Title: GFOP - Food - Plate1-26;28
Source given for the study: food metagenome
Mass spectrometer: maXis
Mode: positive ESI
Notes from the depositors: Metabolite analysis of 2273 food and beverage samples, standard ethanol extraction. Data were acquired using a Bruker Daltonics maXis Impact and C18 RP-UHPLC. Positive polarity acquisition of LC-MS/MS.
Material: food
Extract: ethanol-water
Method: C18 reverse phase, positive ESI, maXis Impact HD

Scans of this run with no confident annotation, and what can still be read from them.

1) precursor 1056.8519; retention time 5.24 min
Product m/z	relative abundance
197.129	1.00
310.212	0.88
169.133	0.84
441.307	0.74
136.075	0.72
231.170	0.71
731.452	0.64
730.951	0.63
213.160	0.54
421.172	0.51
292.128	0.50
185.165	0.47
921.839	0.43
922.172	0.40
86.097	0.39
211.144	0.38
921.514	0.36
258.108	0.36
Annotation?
Small ions: 86.097 C5H12N+. No formula scored well. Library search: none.

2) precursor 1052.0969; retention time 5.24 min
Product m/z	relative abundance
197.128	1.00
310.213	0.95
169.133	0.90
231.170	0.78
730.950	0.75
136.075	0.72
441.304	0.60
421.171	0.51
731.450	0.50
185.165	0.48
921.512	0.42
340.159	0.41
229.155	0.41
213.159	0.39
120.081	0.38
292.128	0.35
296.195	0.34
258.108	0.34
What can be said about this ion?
Small ions: 120.081 C8H10N+. No formula scored well. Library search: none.

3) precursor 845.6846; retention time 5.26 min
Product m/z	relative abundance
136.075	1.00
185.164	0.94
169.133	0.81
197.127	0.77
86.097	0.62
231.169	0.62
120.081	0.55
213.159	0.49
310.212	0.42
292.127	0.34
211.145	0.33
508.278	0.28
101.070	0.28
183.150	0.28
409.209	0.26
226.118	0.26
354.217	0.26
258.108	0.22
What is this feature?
Small ions: 120.081 C8H10N+, 101.070 C4H9N2O+, 86.097 C5H12N+. No formula scored well. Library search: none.

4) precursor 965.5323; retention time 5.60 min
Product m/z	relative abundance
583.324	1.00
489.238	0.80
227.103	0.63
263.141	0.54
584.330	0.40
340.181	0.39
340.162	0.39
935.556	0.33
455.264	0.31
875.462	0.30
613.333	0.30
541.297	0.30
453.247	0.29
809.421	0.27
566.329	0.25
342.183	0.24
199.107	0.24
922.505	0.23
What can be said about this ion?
No formula scored well. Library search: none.

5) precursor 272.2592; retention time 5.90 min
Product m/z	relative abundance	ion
272.259	1.00	C16H34NO2+ (precursor)
104.071	0.33	C4H10NO2+
58.068	0.04
102.055	0.02	C4H8NO2+
105.074	0.02
71.086	0.01
85.102	0.01
74.061	0.01
Which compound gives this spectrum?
Likely 2-(Dodecyldimethylammonio)acetate, CCCCCCCCCCCC[N+](C)(C)CC(=O)[O-] or a close isomer (C16H33NO2, [M+H]+). Likely class: Carboxylic acids and derivatives. (p = 0.80).
Ranked candidates for C16H33NO2 [M+H]+: 2-(Dodecyldimethylammonio)acetate, CCCCCCCCCCCC[N+](C)(C)CC(=O)[O-] (0.80); other (0.20)

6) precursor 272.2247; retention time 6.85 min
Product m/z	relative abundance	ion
90.056	1.00	C3H8NO2+
95.086	0.21	C7H11+
109.102	0.14
81.071	0.08	C6H9+
85.102	0.07	C6H13+
183.176	0.07
71.086	0.05	C5H11+
67.057	0.04
123.119	0.04
91.058	0.03
83.085	0.03
93.072	0.02
110.107	0.02
165.166	0.02
97.104	0.02
Identity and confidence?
Likely 2-(dodecanoylamino)propanoic acid, CCCCCCCCCCCC(=O)NC(C)C(=O)O or a close isomer (C15H29NO3, [M+H]+). Likely class: Carboxylic acids and derivatives. (p = 0.83).
Ranked candidates for C15H29NO3 [M+H]+: 2-(dodecanoylamino)propanoic acid, CCCCCCCCCCCC(=O)NC(C)C(=O)O (0.41); N-Dodecanoyl-N-methylglycine, CCCCCCCCCCCC(=O)N(C)CC(=O)O (0.17); other (0.42)

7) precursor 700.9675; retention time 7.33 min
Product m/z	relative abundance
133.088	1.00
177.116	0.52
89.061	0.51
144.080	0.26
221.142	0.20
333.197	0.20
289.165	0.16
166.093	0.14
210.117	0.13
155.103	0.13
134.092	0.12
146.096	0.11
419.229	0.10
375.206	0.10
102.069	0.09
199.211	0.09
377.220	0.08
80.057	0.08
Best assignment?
Small ions: 146.096 C10H12N+, 144.080 C10H10N+. No formula scored well. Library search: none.

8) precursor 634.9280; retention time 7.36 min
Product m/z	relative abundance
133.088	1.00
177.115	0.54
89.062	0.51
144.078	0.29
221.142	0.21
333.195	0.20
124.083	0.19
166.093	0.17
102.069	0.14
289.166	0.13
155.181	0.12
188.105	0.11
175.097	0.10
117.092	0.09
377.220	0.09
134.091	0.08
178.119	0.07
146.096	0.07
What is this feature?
Small ions: 146.096 C10H12N+. No formula scored well. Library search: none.

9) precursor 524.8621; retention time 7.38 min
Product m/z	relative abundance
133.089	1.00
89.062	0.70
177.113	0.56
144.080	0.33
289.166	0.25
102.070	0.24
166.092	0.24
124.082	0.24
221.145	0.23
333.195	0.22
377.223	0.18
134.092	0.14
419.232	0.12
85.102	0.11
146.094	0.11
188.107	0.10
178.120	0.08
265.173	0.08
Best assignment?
Small ions: 144.080 C10H10N+, 85.102 C6H13+. No formula scored well. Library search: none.

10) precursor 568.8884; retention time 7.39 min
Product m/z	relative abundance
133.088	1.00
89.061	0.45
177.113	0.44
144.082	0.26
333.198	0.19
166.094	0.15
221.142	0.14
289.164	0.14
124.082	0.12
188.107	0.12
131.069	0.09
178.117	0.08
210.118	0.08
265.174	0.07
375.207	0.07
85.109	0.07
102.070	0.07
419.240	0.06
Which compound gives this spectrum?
Small ions: 144.082 C10H10N+, 89.061 C4H9O2+. No formula scored well. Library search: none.

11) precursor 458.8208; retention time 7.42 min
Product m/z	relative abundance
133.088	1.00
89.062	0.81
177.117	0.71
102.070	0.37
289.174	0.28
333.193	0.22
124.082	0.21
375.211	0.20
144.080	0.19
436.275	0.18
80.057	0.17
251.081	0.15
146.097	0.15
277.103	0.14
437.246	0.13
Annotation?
Small ions: 146.097 C10H12N+, 144.080 C10H10N+. No formula scored well. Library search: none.

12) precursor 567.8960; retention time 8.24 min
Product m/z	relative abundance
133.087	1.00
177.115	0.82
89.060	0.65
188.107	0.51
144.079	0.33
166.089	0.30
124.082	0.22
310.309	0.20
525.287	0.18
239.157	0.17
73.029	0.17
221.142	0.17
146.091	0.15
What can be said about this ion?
Small ions: 133.087 C6H13O3+, 89.060 C4H9O2+, 73.029 C3H5O2+. No formula scored well. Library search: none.

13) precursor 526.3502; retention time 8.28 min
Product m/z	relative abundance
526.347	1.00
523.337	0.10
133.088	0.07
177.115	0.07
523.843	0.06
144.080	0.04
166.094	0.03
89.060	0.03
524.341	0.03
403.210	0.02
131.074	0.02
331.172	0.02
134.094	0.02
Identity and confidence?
Small ions: 144.080 C10H10N+, 89.060 C4H9O2+. No formula scored well. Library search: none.

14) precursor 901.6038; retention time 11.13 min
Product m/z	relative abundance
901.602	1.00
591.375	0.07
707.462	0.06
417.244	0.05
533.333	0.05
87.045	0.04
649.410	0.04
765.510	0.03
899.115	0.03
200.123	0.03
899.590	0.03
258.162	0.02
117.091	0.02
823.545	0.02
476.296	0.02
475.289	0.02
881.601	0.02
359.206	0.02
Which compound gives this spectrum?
Losses from the precursor: HF to 881.601. Small ions: 87.045 C4H7O2+. No formula scored well. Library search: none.
